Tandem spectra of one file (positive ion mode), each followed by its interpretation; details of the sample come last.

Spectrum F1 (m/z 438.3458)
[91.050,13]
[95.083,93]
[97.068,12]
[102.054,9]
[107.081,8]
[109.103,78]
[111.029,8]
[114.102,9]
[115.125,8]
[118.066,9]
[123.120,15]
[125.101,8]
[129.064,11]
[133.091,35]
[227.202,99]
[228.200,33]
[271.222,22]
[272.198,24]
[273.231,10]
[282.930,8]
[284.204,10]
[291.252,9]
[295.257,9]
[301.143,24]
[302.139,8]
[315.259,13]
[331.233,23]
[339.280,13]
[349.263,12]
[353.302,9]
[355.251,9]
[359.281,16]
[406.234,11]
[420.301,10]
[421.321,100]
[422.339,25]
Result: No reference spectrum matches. Formula candidates: C26H45N3NaO+, score 0.10. Neutral losses: NH3 to 421.321. Fragments with one fitting formula: 109.103 C8H13+, 102.054 C4H8NO2+. tR 25.4 min.

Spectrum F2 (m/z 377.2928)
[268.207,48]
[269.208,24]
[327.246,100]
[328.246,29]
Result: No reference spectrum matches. Formula candidates: C21H37N4O2+, score 0.11. tR 25.5 min.

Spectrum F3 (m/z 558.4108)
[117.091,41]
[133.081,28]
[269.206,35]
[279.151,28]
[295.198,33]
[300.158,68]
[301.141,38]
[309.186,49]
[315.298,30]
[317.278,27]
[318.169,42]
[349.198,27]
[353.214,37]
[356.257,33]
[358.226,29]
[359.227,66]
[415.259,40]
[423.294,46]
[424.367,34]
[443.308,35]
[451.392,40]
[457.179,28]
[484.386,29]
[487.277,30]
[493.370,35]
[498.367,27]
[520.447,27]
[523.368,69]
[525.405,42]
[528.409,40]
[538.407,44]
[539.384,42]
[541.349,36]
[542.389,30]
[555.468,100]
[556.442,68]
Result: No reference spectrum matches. No formula scored well. Neutral losses: HF to 538.407, H2O + NH3 to 523.368. tR 26.2 min.

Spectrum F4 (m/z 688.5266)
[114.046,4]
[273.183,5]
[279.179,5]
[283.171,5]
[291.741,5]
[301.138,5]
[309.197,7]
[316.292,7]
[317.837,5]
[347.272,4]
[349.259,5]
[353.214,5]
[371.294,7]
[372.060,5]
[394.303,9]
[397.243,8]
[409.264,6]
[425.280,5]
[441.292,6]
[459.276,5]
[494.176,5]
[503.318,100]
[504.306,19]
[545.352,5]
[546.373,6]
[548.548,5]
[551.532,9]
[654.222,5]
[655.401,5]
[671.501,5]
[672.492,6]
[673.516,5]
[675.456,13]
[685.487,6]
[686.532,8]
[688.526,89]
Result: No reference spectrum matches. Formula candidates: C38H75NO7P+, score 0.19. tR 26.2 min.

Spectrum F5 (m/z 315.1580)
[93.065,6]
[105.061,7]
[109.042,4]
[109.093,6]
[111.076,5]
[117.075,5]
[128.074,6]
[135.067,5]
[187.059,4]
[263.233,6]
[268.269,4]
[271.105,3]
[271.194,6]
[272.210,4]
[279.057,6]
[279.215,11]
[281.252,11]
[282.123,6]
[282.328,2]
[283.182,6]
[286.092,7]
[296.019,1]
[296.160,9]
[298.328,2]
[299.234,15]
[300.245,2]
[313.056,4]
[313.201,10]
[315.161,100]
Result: The ion is C17H24NaO4+. This ion alone may not settle the call. tR 26.3 min.

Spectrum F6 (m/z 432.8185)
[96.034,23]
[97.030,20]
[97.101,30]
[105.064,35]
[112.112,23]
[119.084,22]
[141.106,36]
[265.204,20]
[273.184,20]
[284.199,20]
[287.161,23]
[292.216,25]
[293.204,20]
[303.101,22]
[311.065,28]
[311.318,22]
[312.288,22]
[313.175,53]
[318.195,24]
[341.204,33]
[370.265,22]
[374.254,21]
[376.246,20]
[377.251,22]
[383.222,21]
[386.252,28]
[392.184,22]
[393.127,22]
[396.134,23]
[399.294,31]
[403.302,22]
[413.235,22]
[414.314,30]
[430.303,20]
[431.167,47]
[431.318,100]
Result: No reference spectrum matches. No formula scored well. Fragments with one fitting formula: 112.112 C7H14N+, 97.101 C7H13+. tR 26.3 min.

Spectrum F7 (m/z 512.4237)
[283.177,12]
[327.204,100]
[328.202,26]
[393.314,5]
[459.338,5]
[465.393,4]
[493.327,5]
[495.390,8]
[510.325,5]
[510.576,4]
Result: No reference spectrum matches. Formula candidates: C32H54N3O2+, score 0.10. tR 26.6 min.

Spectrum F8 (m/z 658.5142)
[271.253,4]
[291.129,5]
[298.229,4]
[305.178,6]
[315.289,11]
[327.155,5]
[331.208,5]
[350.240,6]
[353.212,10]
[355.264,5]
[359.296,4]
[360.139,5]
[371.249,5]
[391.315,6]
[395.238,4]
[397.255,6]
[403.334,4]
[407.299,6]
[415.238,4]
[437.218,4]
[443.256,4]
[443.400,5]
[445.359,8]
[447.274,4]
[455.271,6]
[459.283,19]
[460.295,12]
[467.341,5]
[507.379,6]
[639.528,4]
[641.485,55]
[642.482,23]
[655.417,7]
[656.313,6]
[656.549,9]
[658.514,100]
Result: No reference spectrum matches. Formula candidates: C39H68N3O5+, score 0.23. Neutral losses: NH3 to 641.485. tR 26.8 min.

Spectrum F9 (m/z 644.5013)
[133.086,5] = C6H13O3+
[301.274,16] = C18H37O3+
[309.199,4]
[327.199,3]
[349.267,3]
[353.225,4]
[397.246,5]
[398.253,3]
[407.378,4]
[447.246,4]
[459.290,21]
[491.290,6]
[539.408,4]
[550.426,3] = C29H60NO8+ (loss of C3H10O3)
[583.445,7] = C30H63O10+ (loss of C2H7NO)
[624.517,4]
[627.476,71] = C32H67O11+ (loss of NH3)
[628.477,30]
[629.475,8]
[630.476,3]
[631.449,21]
[641.440,3]
[642.419,3]
[644.503,100]
Result: C32H70NO11+; most likely C32H66O11 as [M+NH4]+. No structure assigned. Confidence 0.74. tR 26.8 min.
Ranked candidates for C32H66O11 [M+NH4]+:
  49% CCCCCCCCCCCCOCCOCCOCCOCCOCCOCCOCCOCCOCCOCCO
  51% something else

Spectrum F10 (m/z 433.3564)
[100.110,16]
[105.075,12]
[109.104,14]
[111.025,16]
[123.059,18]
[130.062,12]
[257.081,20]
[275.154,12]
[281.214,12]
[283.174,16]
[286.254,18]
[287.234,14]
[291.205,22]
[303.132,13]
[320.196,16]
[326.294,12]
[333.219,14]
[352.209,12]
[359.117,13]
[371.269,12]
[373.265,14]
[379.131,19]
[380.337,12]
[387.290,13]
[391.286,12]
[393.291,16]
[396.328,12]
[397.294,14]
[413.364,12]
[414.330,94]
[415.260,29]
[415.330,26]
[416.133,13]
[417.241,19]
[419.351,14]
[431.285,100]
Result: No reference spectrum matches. No formula scored well. Fragments with one fitting formula: 100.110 C6H14N+. tR 26.9 min.

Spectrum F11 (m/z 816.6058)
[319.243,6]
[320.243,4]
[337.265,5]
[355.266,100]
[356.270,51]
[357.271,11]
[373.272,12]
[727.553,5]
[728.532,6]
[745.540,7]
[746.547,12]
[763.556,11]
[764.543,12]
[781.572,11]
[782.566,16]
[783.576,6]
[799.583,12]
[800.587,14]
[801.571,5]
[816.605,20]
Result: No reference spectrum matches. No formula scored well. Neutral losses: NH3 to 799.583, H2O + NH3 to 781.572. tR 26.9 min.

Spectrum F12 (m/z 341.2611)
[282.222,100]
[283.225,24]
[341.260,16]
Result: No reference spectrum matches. Formula candidates: C22H33N2O+, score 0.76; C19H37N2OS+, score 0.23. If right, neutral C22H32N2O, [M+H]+. tR 26.9 min.

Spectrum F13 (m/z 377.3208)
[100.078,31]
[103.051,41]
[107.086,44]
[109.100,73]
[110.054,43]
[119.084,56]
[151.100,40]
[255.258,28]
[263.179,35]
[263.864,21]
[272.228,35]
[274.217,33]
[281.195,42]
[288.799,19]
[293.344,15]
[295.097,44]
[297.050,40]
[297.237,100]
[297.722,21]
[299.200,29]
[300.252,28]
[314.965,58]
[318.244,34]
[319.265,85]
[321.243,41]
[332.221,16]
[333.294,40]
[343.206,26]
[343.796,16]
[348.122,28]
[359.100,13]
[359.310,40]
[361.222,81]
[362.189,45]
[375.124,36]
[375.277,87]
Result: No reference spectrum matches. No formula scored well. Neutral losses: H2O to 359.310, C3H9N to 318.244. Fragments with one fitting formula: 107.086 C8H11+. tR 27.1 min.

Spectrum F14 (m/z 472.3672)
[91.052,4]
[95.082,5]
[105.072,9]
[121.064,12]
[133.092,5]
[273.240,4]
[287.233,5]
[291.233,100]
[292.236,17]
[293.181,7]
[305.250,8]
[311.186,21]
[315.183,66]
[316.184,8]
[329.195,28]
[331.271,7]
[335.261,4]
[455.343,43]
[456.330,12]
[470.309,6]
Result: C26H50NO6+; most likely C26H46O6 as [M+NH4]+. No structure assigned. tR 27.1 min.

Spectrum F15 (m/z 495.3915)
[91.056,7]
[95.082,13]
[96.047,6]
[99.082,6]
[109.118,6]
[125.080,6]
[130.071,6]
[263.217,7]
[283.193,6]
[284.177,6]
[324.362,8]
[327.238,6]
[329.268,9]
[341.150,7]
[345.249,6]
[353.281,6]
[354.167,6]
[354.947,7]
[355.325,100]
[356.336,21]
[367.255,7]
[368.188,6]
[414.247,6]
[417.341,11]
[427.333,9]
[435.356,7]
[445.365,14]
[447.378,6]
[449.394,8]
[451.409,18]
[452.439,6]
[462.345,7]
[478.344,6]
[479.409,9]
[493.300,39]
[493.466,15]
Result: The ion is C26H55O8+. This ion alone may not settle the call. tR 27.2 min.

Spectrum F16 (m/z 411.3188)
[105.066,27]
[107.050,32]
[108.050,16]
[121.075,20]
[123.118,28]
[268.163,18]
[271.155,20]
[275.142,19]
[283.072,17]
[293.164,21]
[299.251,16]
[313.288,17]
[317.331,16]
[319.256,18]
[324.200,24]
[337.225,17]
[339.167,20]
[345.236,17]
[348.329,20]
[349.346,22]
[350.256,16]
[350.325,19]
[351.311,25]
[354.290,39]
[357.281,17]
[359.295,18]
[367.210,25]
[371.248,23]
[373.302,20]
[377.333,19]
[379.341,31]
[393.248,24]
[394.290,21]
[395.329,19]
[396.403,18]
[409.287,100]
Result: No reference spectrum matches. No formula scored well. Neutral losses: NH3 to 394.290, H2S to 377.333. Fragments with one fitting formula: 123.118 C9H15+. tR 27.2 min.

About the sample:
Source: Micromonospora craterilacus
MS platform: micrOTOF-Q II
Preparation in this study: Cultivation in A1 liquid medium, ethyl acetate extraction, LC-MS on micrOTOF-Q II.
Medium: A1 liquid medium
Material: culture extract
Extract: ethyl acetate
Title: Dataset Creation from GNPS Molcular Networking - LOTE03
Accession: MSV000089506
